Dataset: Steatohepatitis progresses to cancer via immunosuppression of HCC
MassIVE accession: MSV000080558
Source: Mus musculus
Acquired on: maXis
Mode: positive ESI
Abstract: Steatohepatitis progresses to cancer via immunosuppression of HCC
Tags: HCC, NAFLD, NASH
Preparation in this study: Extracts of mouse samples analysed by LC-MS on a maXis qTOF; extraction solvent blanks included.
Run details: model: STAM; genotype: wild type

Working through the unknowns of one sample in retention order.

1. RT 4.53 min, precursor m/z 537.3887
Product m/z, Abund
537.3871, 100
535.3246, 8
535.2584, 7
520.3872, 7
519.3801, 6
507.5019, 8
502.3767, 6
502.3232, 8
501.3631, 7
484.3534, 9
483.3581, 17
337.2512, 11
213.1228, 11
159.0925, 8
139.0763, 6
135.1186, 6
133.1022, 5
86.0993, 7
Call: Neutral losses: H2O to 519.3801, 3 H2O to 483.3581. Small ions: 159.0925 C10H11N2+, 139.0763 C8H11O2+, 133.1022 C10H13+. No formula scored well. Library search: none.

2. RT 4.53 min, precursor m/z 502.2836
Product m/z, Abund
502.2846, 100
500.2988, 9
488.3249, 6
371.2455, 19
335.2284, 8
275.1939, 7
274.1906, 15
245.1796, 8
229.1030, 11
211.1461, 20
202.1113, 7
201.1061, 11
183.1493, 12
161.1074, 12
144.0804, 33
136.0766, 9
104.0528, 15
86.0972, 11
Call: Tentative composition C26H40N5O3S+. Estimated probability 0.58.
Ranked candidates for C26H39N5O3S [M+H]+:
- CCC(C)C(NC(=O)C1CCCN1C(=O)C(N)CCSC)C(=O)NCCc1c[nH]c2ccccc12 (in silico): 0.11
- other: 0.89
Peak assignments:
- 502.2846: precursor
- 371.2455: C21H31N4O2+
- 335.2284: C18H31N4S+
- 245.1796: C11H25N4S+
- 229.1030: C18H13+
- 202.1113: C12H14N2O+•
- 201.1061: C9H17N2OS+
- 183.1493: C10H19N2O+
- 161.1074: C10H13N2+
- 144.0804: C10H10N+
- 136.0766: C8H10NO+
- 104.0528: C4H10NS+
- 86.0972: C5H12N+

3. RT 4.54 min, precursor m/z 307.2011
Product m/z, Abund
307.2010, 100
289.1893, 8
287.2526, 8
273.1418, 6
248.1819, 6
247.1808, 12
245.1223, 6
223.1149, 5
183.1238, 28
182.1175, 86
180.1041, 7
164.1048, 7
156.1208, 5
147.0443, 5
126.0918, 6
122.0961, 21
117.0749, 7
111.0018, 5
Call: Tentative composition C17H27N2O3+. A better scan would help confirm this. Estimated probability 0.69.
Peak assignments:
- 307.2010: precursor
- 247.1808: C15H23N2O+ (loss of C2H4O2)
- 182.1175: C10H16NO2+
- 147.0443: C9H7O2+
- 126.0918: C7H12NO+
- 122.0961: C8H12N+

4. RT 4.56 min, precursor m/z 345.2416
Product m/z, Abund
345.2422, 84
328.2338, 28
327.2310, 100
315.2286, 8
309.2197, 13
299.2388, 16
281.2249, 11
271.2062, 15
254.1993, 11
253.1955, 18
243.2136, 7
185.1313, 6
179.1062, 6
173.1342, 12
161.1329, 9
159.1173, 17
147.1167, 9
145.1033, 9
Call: Ion formula C22H33O3+; adduct and structure open. A better scan would help confirm this.

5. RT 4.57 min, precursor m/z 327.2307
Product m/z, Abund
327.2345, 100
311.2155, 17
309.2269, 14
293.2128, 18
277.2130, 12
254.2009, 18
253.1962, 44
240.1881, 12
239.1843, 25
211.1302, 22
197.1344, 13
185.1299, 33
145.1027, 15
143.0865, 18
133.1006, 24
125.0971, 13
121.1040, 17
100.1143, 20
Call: Ion formula C22H31O2+; adduct and structure open. A better scan would help confirm this.

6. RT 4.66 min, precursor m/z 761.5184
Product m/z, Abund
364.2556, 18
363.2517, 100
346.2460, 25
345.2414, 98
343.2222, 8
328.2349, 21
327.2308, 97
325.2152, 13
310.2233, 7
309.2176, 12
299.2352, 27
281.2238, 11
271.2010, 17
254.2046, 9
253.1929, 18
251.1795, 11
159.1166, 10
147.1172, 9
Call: Small ions: 147.1172 C11H15+. No formula scored well. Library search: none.

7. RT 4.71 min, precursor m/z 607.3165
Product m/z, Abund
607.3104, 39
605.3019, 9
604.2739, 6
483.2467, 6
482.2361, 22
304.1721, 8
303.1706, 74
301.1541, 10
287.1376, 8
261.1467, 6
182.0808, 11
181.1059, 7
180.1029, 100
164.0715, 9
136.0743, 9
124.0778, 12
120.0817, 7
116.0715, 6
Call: Small ions: 120.0817 C8H10N+, 116.0715 C5H10NO2+. No formula scored well. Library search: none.

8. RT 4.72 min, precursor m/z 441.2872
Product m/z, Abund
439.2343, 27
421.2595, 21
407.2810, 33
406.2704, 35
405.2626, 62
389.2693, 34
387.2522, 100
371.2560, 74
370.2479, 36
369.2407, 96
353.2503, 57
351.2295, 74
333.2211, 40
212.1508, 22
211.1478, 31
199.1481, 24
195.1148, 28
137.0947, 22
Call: No formula scored well. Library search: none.

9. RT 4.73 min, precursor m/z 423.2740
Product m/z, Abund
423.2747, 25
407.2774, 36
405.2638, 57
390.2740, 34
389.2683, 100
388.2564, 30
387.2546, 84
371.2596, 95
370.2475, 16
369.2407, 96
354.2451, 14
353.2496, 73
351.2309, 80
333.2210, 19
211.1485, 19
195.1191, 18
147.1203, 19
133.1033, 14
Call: Ion C24H39O6+, likely [M+H]+ of C24H38O6; structure open.

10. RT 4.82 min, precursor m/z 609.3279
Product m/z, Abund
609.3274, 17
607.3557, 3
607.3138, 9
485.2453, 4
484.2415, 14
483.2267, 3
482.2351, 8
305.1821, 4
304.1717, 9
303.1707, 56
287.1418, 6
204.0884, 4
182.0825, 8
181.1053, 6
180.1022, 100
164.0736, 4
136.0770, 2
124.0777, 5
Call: Ion C33H45N4O7+, likely [M+H]+ of C33H44N4O7; structure open. Likely class: Tetrapyrroles and derivatives. Estimated probability 0.84.
Ranked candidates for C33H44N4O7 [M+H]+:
- CCC1=C(C)C(Cc2[nH]c(Cc3[nH]c(CC4NC(=O)C(C)=C4CCO)c(C)c3CCC(=O)O)c(CCC(=O)O)c2C)NC1=O: 0.30
- CC=C1C(=O)NC(Cc2[nH]c(Cc3[nH]c(=CC4NC(=O)C(C)C4CC)c(=CO)c3CCC(=O)O)c(CCC(=O)O)c2C)C1C: 0.04
- CCC1C(=O)NC(Cc2[nH]c(Cc3[nH]c(C=C4NC(=O)C(C)C4CC)c(C)c3CCC(=O)O)c(CCC(=O)O)c2C)C1=CO: 0.04
- other: 0.62
Peak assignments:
- 609.3274: precursor
- 482.2351: C31H32NO4+
- 303.1707: C17H23N2O3+
- 182.0825: C9H12NO3+
- 180.1022: C10H14NO2+

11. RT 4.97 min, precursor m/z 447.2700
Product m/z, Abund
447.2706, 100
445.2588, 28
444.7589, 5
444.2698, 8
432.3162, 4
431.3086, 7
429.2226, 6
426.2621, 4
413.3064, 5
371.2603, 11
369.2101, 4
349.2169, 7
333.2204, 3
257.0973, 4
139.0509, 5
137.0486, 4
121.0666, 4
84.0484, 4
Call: Small ions: 139.0509 C6H7N2O2+. No formula scored well. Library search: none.

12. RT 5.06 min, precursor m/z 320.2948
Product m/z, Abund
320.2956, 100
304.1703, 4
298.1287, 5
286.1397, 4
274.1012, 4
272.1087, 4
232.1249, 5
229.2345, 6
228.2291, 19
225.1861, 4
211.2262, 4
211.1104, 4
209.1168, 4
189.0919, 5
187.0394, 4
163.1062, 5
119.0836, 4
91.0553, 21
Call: Tentative composition C21H38NO+.

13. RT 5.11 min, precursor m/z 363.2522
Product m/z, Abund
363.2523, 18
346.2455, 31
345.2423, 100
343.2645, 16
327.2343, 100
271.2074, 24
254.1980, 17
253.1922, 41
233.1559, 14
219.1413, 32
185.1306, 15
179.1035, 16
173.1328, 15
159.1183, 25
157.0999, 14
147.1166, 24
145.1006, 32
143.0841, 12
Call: Ion formula C22H35O4+; adduct and structure open. A better scan would help confirm this. Estimated probability 0.91.
Peak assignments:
- 363.2523: precursor
- 345.2423: C22H33O3+ (loss of H2O)
- 327.2343: C22H31O2+ (loss of 2 H2O)
- 271.2074: C19H27O+ (loss of C3H8O3)
- 173.1328: C13H17+
- 159.1183: C12H15+
- 147.1166: C11H15+

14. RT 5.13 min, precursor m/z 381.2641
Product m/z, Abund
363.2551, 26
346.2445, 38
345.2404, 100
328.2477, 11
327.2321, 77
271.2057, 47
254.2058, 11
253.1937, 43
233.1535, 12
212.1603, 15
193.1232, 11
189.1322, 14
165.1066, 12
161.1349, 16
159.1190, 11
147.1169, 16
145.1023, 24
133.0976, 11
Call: Ion C22H37O5+, likely [M+H]+ of C22H36O5; structure open.

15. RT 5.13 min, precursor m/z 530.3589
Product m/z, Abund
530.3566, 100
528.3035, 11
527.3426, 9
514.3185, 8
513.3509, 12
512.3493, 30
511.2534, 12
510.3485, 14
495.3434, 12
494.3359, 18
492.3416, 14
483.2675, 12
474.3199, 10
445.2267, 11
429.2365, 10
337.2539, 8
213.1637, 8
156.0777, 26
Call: Neutral losses: H2O to 512.3493. No formula scored well. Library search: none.

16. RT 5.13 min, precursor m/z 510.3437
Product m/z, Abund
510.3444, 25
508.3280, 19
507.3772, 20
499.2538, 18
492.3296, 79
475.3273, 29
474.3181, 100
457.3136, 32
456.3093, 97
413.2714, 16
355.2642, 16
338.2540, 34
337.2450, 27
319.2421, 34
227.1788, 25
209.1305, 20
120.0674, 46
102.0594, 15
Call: Ion formula C28H48NO7+; adduct and structure open.

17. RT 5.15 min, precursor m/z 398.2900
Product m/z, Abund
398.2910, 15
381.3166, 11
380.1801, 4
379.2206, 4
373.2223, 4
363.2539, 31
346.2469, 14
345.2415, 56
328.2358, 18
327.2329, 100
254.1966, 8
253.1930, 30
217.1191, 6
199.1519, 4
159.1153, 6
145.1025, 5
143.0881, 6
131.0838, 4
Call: Tentative composition C22H40NO5+. A better scan would help confirm this. Estimated probability 0.86.
Ranked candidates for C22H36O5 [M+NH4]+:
- Bisnorcholic acid, CC(C(=O)O)C1CCC2C3C(O)CC4CC(O)CCC4(C)C3CC(O)C12C: 0.11
- Dinoravicholic acid, CC(C(=O)O)C1C(O)CC2C3C(O)CC4CC(O)CCC4(C)C3CCC21C: 0.03
- other: 0.86
Peak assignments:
- 398.2910: precursor
- 363.2539: C22H35O4+ (loss of H2O + NH3)
- 327.2329: C22H31O2+ (loss of H9NO3)
- 145.1025: C11H13+

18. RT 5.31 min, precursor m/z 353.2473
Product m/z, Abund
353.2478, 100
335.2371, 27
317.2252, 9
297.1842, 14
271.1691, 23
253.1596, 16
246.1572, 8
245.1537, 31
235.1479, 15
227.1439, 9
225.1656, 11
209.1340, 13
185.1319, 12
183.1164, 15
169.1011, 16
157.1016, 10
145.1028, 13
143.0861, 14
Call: Ion formula C24H33O2+; adduct and structure open.

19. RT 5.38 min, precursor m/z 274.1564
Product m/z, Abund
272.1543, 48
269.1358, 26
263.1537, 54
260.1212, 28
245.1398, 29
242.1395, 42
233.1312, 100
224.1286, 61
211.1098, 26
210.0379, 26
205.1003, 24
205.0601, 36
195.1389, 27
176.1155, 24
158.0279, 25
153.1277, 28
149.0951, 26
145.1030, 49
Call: Small ions: 153.1277 C10H17O+. No formula scored well. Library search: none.

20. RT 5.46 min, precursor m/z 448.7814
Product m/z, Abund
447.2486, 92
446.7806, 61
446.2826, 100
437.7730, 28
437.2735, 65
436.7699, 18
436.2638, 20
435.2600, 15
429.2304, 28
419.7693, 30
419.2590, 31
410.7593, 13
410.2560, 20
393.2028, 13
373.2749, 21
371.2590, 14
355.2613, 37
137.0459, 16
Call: No formula scored well. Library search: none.

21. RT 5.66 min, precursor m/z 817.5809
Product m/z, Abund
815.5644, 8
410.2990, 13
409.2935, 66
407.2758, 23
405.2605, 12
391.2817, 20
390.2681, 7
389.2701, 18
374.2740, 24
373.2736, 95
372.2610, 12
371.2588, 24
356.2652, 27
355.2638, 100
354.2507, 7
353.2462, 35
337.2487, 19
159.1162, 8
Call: Ion formula C48H81O10+; adduct and structure open. A better scan would help confirm this. Estimated probability 0.92.
Peak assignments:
- 407.2758: C31H35+
- 405.2605: C31H33+
- 389.2701: C24H37O4+
- 373.2736: C24H37O3+
- 371.2588: C24H35O3+
- 355.2638: C24H35O2+

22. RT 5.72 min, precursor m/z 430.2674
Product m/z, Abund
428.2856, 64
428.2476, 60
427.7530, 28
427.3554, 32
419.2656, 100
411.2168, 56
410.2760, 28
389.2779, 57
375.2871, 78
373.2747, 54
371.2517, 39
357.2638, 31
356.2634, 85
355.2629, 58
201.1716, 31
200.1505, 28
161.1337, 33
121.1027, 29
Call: Small ions: 161.1337 C12H17+. No formula scored well. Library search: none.

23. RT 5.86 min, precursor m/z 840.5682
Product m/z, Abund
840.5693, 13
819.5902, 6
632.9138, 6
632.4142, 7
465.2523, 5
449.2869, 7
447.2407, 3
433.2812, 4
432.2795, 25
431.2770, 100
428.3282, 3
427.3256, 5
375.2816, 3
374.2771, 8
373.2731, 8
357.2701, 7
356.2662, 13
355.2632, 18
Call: Tentative composition C48H80NaO10+. The selected precursor is its M+1 isotope peak. Estimated probability 0.61.

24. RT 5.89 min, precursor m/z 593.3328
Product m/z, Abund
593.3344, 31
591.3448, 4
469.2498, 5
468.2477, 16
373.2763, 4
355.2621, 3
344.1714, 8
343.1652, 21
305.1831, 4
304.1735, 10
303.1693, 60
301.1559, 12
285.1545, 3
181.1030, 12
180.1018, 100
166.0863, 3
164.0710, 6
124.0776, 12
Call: [M+H]+ of C33H44N4O6; best candidate, uncertain: Urobilinogen, CCC1=C(C)C(Cc2[nH]c(Cc3[nH]c(CC4NC(=O)C(C)=C4CC)c(C)c3CCC(=O)O)c(CCC(=O)O)c2C)NC1=O. Likely class: Tetrapyrroles and derivatives. Estimated probability 0.67.
Ranked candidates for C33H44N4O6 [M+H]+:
- Urobilinogen, CCC1=C(C)C(Cc2[nH]c(Cc3[nH]c(CC4NC(=O)C(C)=C4CC)c(C)c3CCC(=O)O)c(CCC(=O)O)c2C)NC1=O: 0.67
- CCC1=C(C)C(Cc2[nH]c(Cc3[nH]c(CC4NC(=O)C(CC)=C4C)c(C)c3CCC(=O)O)c(CCC(=O)O)c2C)NC1=O: 0.06
- other: 0.27
Peak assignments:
- 593.3344: precursor
- 343.1652: C19H23N2O4+
- 301.1559: C17H21N2O3+
- 180.1018: C10H14NO2+
- 164.0710: C9H10NO2+

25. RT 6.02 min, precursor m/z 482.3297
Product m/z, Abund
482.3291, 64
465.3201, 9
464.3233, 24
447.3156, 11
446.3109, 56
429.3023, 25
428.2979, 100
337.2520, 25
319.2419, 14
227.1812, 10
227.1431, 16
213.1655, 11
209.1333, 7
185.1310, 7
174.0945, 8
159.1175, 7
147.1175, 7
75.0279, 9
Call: Tentatively CSCCNC(=O)CCC(C)C1CCC2C3C(O)CC4CC(O)CCC4(C)C3CC(O)C12C or a related isomer (C27H47NO4S, [M+H]+). Likely class: Steroids and steroid derivatives. Estimated probability 0.52.
Ranked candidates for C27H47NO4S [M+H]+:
- CSCCNC(=O)CCC(C)C1CCC2C3C(O)CC4CC(O)CCC4(C)C3CC(O)C12C: 0.41
- CSCCNC(=O)CCC(C)C1CCC2C3C(O)C(O)C4CC(O)CCC4(C)C3CCC12C: 0.12
- other: 0.47
Peak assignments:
- 482.3291: precursor
- 446.3109: C27H44NO2S+ (loss of 2 H2O)
- 319.2419: C24H31+
- 227.1812: C17H23+
- 227.1431: C16H19O+
- 213.1655: C16H21+
- 209.1333: C16H17+
- 174.0945: C8H16NOS+
- 159.1175: C12H15+
- 147.1175: C11H15+
